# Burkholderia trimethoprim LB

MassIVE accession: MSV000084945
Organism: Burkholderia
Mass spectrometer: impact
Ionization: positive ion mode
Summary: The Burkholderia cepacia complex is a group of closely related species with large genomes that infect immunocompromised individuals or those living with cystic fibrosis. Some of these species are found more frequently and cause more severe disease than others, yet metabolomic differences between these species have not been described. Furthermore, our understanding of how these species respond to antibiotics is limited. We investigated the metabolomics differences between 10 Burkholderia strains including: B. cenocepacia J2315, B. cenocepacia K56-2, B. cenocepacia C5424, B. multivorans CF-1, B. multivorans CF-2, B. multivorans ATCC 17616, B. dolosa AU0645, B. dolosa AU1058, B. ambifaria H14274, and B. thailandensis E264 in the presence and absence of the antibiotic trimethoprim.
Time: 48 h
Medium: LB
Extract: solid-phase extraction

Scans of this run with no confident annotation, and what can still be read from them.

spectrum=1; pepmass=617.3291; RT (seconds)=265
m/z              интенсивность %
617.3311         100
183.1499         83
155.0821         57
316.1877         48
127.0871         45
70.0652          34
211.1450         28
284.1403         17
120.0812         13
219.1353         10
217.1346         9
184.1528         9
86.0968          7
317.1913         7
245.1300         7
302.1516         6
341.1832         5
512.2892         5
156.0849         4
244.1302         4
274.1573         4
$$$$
C30H45N6O8+; most likely C30H44N6O8 as [M+H]+. No structure assigned.
Structure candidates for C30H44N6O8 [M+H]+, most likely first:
- 8% CC(C)CC(NC(=O)C1CCCN1C(=O)C(Cc1ccccc1)NC(=O)C1CCCN1C(=O)CN)C(=O)NC(CO)C(=O)O (in silico)
- 8% CCC(C)C(NC(=O)C1CCCN1C(=O)C(Cc1ccccc1)NC(=O)C1CCCN1C(=O)CN)C(=O)NC(CO)C(=O)O (in silico)
- 84% not listed
Peak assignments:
- 70.0652 = C4H8N+
- 86.0968 = C5H12N+
- 120.0812 = C8H10N+
- 127.0871 = C6H11N2O+
- 155.0821 = C7H11N2O2+
- 219.1353 = C10H15N6+
- 274.1573 = C20H20N+
- 617.3311 = C30H45N6O8+ (precursor)

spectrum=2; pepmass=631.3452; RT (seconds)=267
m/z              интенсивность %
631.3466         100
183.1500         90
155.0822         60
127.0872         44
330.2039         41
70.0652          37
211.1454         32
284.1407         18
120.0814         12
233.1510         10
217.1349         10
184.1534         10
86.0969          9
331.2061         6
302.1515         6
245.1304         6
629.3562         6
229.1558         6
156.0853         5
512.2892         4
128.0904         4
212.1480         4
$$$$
Small ions: 86.0969 C5H12N+, 70.0652 C4H8N+.

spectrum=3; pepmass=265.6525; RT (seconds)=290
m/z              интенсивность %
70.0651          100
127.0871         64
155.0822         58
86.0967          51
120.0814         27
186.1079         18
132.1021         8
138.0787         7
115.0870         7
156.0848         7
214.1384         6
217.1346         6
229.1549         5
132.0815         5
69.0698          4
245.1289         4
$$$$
No confident match or formula.

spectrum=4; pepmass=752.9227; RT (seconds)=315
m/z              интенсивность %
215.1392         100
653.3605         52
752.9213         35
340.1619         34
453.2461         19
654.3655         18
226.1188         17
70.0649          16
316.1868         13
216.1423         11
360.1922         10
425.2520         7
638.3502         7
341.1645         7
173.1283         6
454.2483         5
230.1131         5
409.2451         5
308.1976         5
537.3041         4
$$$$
Small ions: 173.1283 C8H17N2O2+, 70.0649 C4H8N+.

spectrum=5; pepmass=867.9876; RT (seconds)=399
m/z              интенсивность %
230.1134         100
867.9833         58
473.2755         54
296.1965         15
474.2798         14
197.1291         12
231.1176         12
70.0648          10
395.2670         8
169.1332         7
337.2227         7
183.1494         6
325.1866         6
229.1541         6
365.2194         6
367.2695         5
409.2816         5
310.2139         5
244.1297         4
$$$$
Small ions: 169.1332 C9H17N2O+, 70.0648 C4H8N+.

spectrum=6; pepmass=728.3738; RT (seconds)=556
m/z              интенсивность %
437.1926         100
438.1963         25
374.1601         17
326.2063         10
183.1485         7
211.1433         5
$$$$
Candidate ion formulas, none certain: C38H54N3O11+ (100% of fragment height).
